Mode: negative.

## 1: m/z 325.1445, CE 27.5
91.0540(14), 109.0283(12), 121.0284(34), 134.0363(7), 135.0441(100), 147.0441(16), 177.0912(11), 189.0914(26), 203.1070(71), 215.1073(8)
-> The ion is C20H21O4-.

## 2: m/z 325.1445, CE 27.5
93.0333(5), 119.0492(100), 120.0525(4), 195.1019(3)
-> Likely formula C20H22O4 ([M-H]-, ion C20H21O4-).

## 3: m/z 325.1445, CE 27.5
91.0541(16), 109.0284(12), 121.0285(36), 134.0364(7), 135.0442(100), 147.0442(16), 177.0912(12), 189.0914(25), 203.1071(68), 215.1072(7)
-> The ion is C20H21O4-.

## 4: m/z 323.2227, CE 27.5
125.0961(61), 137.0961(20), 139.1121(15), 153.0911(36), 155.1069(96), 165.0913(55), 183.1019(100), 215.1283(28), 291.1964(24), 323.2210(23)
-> Likely formula C19H32O4 ([M-H]-, ion C19H31O4-).

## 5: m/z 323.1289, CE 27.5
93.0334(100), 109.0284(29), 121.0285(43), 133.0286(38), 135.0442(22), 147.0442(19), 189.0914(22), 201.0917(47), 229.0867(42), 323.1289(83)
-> The ion is C20H19O4-.

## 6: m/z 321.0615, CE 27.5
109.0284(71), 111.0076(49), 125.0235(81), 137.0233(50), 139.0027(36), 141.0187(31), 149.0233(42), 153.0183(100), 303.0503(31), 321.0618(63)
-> Likely formula C15H14O8 ([M-H]-, ion C15H13O8-).

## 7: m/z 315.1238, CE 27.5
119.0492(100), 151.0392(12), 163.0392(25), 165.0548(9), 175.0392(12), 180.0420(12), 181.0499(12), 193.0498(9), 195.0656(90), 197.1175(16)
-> The ion is C18H19O5-.

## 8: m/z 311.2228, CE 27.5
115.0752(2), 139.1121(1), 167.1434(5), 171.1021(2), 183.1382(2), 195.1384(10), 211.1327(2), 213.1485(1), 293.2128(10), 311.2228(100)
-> Ion formula probably C18H31O4-. The call may need more than this one scan.

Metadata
Source given for the study: Artocarpus heterophyllus
Instrument: Q Exactive
Data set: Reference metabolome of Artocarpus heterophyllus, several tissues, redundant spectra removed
